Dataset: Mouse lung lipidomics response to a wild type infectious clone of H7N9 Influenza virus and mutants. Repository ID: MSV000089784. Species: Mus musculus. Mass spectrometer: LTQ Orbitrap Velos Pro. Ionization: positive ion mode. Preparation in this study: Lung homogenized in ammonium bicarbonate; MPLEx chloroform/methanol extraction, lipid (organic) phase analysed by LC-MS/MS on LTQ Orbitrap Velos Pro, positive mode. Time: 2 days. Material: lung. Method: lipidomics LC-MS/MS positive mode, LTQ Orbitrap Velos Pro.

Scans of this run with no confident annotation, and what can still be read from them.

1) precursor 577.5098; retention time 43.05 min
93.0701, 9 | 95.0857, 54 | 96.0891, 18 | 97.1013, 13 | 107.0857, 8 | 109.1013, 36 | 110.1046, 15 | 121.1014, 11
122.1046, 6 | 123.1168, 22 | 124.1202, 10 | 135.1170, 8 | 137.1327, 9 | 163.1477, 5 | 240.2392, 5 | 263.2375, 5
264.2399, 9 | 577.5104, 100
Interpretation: Low-mass fragments fit 163.1477 C12H19+, 137.1327 C10H17+, 135.1170 C10H15+, 123.1168 C9H15+, 121.1014 C9H13+, 109.1013 C8H13+, 107.0857 C8H11+, 97.1013 C7H13+, 95.0857 C7H11+, 93.0701 C7H9+.

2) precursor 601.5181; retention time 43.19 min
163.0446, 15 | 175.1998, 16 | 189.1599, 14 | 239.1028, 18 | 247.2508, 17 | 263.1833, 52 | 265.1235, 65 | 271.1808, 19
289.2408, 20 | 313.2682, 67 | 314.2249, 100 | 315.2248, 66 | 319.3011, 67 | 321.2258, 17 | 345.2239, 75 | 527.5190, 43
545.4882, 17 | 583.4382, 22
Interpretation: Tentative composition C39H69O4+.

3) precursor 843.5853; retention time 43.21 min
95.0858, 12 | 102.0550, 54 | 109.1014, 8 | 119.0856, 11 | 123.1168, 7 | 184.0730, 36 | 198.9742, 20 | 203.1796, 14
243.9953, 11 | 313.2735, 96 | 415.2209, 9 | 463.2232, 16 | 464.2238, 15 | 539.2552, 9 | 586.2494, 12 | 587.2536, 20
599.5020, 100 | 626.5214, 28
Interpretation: Low-mass fragments fit 123.1168 C9H15+, 119.0856 C9H11+, 109.1014 C8H13+, 102.0550 C4H8NO2+, 95.0858 C7H11+.

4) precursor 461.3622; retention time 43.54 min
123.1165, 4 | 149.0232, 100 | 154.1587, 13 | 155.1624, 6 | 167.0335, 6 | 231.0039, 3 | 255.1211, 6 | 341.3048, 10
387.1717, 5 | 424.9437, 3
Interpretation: Tentative composition C29H49O4+. Another ion of the same compound would help confirm this. (p = 0.68).
Fragment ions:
341.3048 = C21H41O3+
167.0335 = C8H7O4+
149.0232 = C8H5O3+

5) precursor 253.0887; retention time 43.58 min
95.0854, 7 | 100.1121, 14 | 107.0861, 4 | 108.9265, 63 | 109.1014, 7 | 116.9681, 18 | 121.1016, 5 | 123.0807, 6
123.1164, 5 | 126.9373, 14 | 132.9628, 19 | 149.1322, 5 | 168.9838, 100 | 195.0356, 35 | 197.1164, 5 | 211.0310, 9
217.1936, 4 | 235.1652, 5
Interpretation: Low-mass fragments fit 149.1322 C11H17+, 123.0807 C8H11O+, 109.1014 C8H13+, 95.0854 C7H11+.

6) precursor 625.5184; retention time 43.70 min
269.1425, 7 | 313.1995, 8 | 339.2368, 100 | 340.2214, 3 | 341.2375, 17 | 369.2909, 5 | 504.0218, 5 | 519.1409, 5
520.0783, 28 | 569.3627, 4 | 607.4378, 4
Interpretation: The ion is C41H69O4+. This scan alone may not settle the call. Much of the strong signal is not assigned to this ion.

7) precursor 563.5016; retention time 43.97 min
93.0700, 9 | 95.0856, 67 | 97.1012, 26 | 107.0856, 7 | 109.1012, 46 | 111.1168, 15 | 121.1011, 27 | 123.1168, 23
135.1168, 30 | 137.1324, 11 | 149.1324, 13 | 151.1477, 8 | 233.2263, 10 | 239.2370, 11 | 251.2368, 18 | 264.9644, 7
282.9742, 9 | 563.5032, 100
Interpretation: Tentative composition C36H67O4+.
Fragment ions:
563.5032 = precursor
251.2368 = C17H31O+
239.2370 = C16H31O+
233.2263 = C17H29+
151.1477 = C11H19+
149.1324 = C11H17+
137.1324 = C10H17+
135.1168 = C10H15+
123.1168 = C9H15+
121.1011 = C9H13+
111.1168 = C8H15+
109.1012 = C8H13+
107.0856 = C8H11+
97.1012 = C7H13+
95.0856 = C7H11+
93.0700 = C7H9+

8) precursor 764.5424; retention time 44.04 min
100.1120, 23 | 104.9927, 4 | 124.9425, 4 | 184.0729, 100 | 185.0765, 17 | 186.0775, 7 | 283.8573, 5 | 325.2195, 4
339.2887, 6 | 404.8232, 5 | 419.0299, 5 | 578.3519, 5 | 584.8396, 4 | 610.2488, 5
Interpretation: Tentative composition C40H79NO10P+. This scan alone may not settle the call. (p = 0.75).
Fragment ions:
339.2887 = C21H39O3+
184.0729 = C5H15NO4P+

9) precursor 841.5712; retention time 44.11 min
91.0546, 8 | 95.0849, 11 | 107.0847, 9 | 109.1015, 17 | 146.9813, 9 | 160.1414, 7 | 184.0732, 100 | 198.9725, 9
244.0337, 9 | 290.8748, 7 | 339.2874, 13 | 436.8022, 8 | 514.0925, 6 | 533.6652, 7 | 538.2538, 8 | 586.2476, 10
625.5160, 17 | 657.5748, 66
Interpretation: Low-mass fragments fit 109.1015 C8H13+, 95.0849 C7H11+, 91.0546 C7H7+.

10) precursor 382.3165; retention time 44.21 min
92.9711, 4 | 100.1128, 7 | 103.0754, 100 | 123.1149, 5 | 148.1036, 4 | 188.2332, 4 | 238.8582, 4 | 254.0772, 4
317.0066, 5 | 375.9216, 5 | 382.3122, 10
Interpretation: Low-mass fragments fit 103.0754 C5H11O2+, 100.1128 C6H14N+.

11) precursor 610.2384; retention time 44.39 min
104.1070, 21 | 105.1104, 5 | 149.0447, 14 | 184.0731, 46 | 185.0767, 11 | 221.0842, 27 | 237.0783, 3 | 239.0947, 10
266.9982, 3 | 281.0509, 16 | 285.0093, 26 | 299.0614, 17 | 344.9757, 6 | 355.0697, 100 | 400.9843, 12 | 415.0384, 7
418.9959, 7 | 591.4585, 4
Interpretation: Low-mass fragments fit 149.0447 C5H9O5+, 104.1070 C5H14NO+.

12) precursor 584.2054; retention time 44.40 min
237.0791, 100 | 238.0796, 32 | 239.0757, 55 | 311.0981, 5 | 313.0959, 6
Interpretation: Formula candidates: C29H34N3O8S+ (score 0.16, explains 100%).

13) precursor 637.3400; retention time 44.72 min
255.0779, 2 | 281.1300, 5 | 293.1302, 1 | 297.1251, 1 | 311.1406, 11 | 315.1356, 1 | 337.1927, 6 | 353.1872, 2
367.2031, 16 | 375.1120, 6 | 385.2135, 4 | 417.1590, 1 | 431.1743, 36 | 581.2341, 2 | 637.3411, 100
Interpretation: Formula candidates: C34H55O7P2+ (score 0.29, explains 94%).

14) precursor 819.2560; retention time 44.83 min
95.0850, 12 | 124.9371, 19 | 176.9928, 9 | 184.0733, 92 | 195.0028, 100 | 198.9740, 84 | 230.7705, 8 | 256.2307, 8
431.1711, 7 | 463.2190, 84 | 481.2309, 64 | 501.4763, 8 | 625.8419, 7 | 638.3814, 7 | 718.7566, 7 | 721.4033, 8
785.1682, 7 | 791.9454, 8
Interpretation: Low-mass fragments fit 95.0850 C7H11+.

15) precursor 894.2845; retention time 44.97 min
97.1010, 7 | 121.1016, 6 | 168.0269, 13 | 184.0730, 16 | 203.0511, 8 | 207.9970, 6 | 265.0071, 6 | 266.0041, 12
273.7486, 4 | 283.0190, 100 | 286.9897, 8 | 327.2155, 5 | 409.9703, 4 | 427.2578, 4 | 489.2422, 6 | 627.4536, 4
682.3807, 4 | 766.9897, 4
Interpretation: Low-mass fragments fit 121.1016 C9H13+, 97.1010 C7H13+.

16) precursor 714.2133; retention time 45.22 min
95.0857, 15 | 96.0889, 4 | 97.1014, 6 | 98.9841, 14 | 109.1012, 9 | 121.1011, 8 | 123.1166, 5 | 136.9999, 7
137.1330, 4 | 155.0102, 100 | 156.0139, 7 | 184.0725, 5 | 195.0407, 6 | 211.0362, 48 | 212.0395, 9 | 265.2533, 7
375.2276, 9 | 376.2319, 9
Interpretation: Low-mass fragments fit 121.1011 C9H13+, 109.1012 C8H13+, 97.1014 C7H13+, 95.0857 C7H11+.

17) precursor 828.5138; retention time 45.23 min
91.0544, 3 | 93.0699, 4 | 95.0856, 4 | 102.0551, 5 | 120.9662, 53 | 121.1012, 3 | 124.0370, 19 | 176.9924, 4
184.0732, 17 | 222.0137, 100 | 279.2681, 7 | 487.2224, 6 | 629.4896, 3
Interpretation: Tentative composition C45H76NNaO9P+. (p = 0.58).
Fragment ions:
279.2681 = C19H35O+
222.0137 = C4H10NNaO6P+
124.0370 = C4H7NNaO2+
102.0551 = C4H8NO2+

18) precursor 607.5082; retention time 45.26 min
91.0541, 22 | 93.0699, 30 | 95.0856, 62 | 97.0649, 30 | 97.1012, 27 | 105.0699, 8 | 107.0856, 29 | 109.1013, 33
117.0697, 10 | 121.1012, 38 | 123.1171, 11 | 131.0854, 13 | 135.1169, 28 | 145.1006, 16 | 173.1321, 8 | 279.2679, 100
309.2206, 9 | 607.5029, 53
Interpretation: Formula candidates: C41H67O3+ (score 0.85, explains 97%). The first would be C41H66O3 as [M+H]+. Assuming C41H67O3+: assigned ions: 309.2206 C22H29O+, 279.2679 C19H35O+, 173.1321 C13H17+, 145.1006 C11H13+, 135.1169 C10H15+, 131.0854 C10H11+, 123.1171 C9H15+, 121.1012 C9H13+, 117.0697 C9H9+, 109.1013 C8H13+, 107.0856 C8H11+, 105.0699 C8H9+, 97.1012 C7H13+, 97.0649 C6H9O+, 95.0856 C7H11+, 93.0699 C7H9+, 91.0541 C7H7+.

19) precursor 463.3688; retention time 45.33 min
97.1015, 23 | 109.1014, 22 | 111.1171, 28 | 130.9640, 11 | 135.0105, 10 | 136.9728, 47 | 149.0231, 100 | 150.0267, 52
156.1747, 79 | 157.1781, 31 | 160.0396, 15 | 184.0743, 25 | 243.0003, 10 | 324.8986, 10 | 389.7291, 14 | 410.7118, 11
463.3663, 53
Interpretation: Low-mass fragments fit 156.1747 C10H22N+, 111.1171 C8H15+, 109.1014 C8H13+, 97.1015 C7H13+.

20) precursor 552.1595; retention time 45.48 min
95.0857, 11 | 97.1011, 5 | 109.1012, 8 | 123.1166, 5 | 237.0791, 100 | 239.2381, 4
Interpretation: Formula candidates: C20H31N3O13P+ (score 0.13, explains 78%). Low-mass fragments fit 123.1166 C9H15+, 109.1012 C8H13+, 95.0857 C7H11+.

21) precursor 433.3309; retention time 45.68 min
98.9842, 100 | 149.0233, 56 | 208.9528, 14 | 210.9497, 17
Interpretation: Tentative composition C27H45O4+. Much of the strong signal is not assigned to this ion.

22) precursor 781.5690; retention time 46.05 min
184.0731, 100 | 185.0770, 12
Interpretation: Probably PS 34:0, C40H78NO10P, as [M+NH4]+. This scan alone may not settle the call. (p = 0.71).
Fragment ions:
184.0731 = C5H15NO4P+

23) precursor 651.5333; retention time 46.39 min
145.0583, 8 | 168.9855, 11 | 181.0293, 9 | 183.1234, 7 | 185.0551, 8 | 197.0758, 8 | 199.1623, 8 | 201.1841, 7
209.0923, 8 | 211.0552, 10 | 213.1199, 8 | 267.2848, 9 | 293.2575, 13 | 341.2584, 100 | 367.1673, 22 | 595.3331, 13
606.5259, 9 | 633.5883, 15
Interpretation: The ion is C43H71O4+. This scan alone may not settle the call. Much of the strong signal is not assigned to this ion.

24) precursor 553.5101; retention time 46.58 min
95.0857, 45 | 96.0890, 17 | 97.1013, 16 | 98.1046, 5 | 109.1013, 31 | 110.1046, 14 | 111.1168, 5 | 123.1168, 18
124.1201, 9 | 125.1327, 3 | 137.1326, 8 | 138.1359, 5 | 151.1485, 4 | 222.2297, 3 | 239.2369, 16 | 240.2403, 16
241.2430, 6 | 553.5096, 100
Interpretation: Low-mass fragments fit 151.1485 C11H19+, 137.1326 C10H17+, 125.1327 C9H17+, 123.1168 C9H15+, 111.1168 C8H15+, 109.1013 C8H13+, 97.1013 C7H13+, 95.0857 C7H11+.

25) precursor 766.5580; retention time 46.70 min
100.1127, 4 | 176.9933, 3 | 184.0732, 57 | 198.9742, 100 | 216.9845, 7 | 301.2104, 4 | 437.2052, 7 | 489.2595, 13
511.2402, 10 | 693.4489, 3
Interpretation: Tentative composition C40H81NO10P+. This scan alone may not settle the call.
